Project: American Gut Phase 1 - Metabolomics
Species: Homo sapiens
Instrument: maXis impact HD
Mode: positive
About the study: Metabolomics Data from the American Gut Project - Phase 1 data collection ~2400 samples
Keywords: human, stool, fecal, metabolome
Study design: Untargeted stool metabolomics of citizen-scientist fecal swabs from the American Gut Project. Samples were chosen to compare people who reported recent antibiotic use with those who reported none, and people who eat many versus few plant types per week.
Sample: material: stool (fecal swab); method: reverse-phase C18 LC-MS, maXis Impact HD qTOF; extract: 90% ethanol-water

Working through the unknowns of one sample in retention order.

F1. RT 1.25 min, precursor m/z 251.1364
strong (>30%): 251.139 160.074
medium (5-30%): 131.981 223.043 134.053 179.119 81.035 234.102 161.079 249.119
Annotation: Best ion formula, uncertain: C13H19N2O3+. A better scan would help confirm this.

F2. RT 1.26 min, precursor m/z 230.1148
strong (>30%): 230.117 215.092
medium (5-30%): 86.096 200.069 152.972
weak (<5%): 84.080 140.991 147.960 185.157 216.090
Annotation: Low-mass fragments fit 86.096 C5H12N+, 84.080 C5H10N+.

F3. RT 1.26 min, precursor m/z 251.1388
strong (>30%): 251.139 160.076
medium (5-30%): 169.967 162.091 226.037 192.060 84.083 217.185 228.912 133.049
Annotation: Likely formula C13H18N2O3 ([M+H]+, ion C13H19N2O3+).

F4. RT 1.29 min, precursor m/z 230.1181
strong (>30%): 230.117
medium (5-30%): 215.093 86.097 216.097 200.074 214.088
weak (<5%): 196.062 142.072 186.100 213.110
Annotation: Composition C14H16NO2+; not identified further. A better scan would help confirm this.

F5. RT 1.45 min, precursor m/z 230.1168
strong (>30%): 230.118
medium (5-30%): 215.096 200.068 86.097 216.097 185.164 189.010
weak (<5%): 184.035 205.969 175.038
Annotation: Best ion formula, uncertain: C14H16NO2+.

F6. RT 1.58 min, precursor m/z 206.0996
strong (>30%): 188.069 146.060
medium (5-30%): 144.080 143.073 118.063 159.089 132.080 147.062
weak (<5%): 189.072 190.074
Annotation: Low-mass fragments fit 144.080 C10H10N+, 132.080 C9H10N+.

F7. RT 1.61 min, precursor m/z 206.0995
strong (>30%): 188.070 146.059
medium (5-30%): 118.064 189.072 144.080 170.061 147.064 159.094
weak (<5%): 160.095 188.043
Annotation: [M+H]+ of C11H12N2O2, probably Tryptophan, NC(Cc1c[nH]c2ccccc12)C(=O)O. The selected precursor is its M+1 isotope peak.

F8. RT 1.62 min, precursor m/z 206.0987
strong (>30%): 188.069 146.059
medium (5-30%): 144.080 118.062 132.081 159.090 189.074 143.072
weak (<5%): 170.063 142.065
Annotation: Tentatively Tryptophan, NC(Cc1c[nH]c2ccccc12)C(=O)O (C11H12N2O2, [M+H]+). The selected precursor is its M+1 isotope peak.

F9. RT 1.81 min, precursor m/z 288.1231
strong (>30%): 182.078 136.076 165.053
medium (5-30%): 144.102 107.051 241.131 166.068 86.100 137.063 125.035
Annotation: Likely formula C16H17NO4 ([M+H]+, ion C16H18NO4+). Some main peaks are unassigned, so the spectrum may be mixed.

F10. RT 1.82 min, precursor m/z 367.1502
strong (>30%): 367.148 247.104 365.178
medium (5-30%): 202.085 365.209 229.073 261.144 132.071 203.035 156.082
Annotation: Composition C17H23N2O7+; not identified further. A better scan would help confirm this.

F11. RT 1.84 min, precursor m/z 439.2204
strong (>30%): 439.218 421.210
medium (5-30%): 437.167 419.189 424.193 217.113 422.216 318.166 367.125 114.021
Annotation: Neutral losses: H2O to 421.210.

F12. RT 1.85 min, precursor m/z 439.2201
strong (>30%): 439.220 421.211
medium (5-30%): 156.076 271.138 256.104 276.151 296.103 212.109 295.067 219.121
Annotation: Neutral losses: H2O to 421.211.

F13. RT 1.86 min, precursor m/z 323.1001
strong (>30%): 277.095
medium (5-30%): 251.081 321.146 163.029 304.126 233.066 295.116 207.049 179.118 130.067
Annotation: Best ion formula, uncertain: C18H15N2O4+. A better scan would help confirm this.
Peak formulas, by exact mass: m/z 251.081 C15H11N2O2+ (C3H4O2 lost); m/z 277.095 C17H13N2O2+ (CH2O2 lost)

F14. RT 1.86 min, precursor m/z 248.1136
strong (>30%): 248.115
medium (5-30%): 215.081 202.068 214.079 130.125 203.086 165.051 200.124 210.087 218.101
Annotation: Best ion formula, uncertain: C11H14N5O2+. A better scan would help confirm this.

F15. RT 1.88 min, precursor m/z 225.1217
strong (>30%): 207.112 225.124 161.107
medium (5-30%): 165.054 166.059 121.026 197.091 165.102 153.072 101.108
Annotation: Likely formula C11H16N2O3 ([M+H]+, ion C11H17N2O3+). A better scan would help confirm this.
Peak formulas, by exact mass: m/z 101.108 C5H13N2+; m/z 161.107 C10H13N2+ (CH2O2 + H2O lost); m/z 165.054 C9H9O3+ (C2H8N2 lost); m/z 165.102 C9H13N2O+ (C2H4O2 lost); m/z 197.091 C9H13N2O3+ (C2H4 lost); m/z 207.112 C11H15N2O2+ (H2O lost); m/z 225.124 C11H17N2O3+ precursor

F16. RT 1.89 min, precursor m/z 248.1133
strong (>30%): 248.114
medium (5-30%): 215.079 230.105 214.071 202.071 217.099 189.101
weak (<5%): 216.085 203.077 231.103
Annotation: Neutral losses: CH4O to 216.085, C2H6O to 202.071.

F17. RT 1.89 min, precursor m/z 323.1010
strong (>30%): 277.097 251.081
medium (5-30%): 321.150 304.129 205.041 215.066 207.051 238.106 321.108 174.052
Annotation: Best ion formula, uncertain: C18H15N2O4+. A better scan would help confirm this.
Peak formulas, by exact mass: m/z 251.081 C15H11N2O2+ (C3H4O2 lost); m/z 277.097 C17H13N2O2+ (CH2O2 lost)

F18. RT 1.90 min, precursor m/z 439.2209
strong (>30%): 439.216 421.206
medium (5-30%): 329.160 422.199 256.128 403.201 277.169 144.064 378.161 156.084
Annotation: Neutral losses: 2 H2O to 403.201, C6H10O5 to 277.169.

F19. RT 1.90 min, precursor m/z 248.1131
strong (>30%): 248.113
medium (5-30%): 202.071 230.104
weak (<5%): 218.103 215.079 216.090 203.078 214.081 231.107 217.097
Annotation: Neutral losses: H2O to 230.104, CH2O to 218.103, C2H6O to 202.071.

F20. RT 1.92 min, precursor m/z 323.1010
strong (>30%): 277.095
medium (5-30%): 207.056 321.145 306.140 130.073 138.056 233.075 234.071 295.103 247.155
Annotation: Likely formula C18H14N2O4 ([M+H]+, ion C18H15N2O4+). A better scan would help confirm this.
Peak formulas, by exact mass: m/z 138.056 C7H8NO2+; m/z 207.056 C13H7N2O+; m/z 277.095 C17H13N2O2+ (CH2O2 lost)

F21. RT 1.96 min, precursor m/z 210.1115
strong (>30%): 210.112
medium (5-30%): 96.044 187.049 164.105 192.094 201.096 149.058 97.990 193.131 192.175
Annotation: Best ion formula, uncertain: C11H16NO3+.

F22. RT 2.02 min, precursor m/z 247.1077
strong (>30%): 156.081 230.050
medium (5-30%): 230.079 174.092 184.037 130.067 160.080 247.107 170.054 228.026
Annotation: Likely formula C13H14N2O3 ([M+H]+, ion C13H15N2O3+).
Peak formulas, by exact mass: m/z 156.081 C11H10N+ (C2H5NO3 lost); m/z 174.092 C11H12NO+ (C2H3NO2 lost); m/z 230.079 C13H12NO3+ (NH3 lost); m/z 247.107 C13H15N2O3+ precursor

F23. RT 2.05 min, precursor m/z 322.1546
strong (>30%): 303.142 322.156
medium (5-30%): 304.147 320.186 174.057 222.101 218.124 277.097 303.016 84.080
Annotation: Best ion formula, uncertain: C19H20N3O2+.

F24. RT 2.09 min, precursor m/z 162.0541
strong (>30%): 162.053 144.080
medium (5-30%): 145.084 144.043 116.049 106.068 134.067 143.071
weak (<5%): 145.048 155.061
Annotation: Composition C9H8NO2+; not identified further. May be an in-source fragment. Some main peaks are unassigned, so the spectrum may be mixed.

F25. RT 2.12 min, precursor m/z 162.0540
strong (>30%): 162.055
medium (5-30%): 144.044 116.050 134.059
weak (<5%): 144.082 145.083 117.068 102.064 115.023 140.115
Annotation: Likely formula C9H7NO2 ([M+H]+, ion C9H8NO2+). A better scan would help confirm this.
Peak formulas, by exact mass: m/z 116.050 C8H6N+ (CH2O2 lost); m/z 134.059 C8H8NO+ (CO lost); m/z 144.044 C9H6NO+ (H2O lost); m/z 162.055 C9H8NO2+ precursor

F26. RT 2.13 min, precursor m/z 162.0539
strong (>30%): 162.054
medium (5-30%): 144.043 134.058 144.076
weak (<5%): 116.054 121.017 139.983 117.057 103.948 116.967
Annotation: Composition C9H8NO2+; not identified further. A better scan would help confirm this.

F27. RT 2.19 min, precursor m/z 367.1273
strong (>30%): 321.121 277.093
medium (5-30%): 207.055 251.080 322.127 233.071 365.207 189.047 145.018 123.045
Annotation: Best ion formula, uncertain: C20H19N2O5+. A better scan would help confirm this.
Peak formulas, by exact mass: m/z 123.045 C7H7O2+; m/z 207.055 C13H7N2O+; m/z 233.071 C15H9N2O+; m/z 251.080 C15H11N2O2+; m/z 321.121 C19H17N2O3+ (CH2O2 lost)

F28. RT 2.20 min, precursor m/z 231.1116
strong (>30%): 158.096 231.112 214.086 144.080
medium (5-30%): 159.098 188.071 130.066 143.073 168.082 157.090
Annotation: [M+H]+ of C13H14N2O2, probably Tetrahydroharman-3-carboxylic acid, CC1NC(C(=O)O)Cc2c1[nH]c1ccccc21. Class: Harmala alkaloids. A better scan would help confirm this.
Structure candidates for C13H14N2O2 [M+H]+, most likely first: 0.79 Tetrahydroharman-3-carboxylic acid, CC1NC(C(=O)O)Cc2c1[nH]c1ccccc21; 0.21 other
Peak formulas, by exact mass: m/z 144.080 C10H10N+ (C3H5NO2 lost); m/z 158.096 C11H12N+ (C2H3NO2 lost); m/z 188.071 C11H10NO2+ (C2H5N lost); m/z 214.086 C13H12NO2+ (NH3 lost); m/z 231.112 C13H15N2O2+ precursor

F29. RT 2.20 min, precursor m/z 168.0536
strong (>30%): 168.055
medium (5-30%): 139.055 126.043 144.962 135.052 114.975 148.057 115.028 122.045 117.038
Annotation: Neutral losses: C2H2O to 126.043.

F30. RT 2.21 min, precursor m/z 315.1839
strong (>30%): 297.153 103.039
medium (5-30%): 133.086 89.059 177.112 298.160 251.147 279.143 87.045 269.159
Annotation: Reads as magnesium adduct ion (MgC15H31O3S+).

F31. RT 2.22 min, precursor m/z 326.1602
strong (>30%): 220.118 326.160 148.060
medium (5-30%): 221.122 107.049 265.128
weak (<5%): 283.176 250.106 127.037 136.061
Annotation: Unassigned.

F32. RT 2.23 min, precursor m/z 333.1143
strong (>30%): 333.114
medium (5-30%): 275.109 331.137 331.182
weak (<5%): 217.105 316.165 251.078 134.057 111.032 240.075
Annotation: Best ion formula, uncertain: C12H22NaO9+. A better scan would help confirm this.

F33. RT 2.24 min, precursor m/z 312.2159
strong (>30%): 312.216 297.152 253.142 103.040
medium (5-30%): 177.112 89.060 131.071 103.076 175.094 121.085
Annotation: Best ion formula, uncertain: C17H30NO4+. A better scan would help confirm this.
Peak formulas, by exact mass: m/z 103.040 C4H7O3+; m/z 103.076 C5H11O2+; m/z 121.085 C5H13O3+; m/z 131.071 C6H11O3+; m/z 253.142 C14H21O4+ (C3H9N lost); m/z 312.216 C17H30NO4+ precursor

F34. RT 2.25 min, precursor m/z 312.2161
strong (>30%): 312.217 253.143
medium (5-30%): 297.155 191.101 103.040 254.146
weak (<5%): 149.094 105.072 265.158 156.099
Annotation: Best ion formula, uncertain: C17H30NO4+.
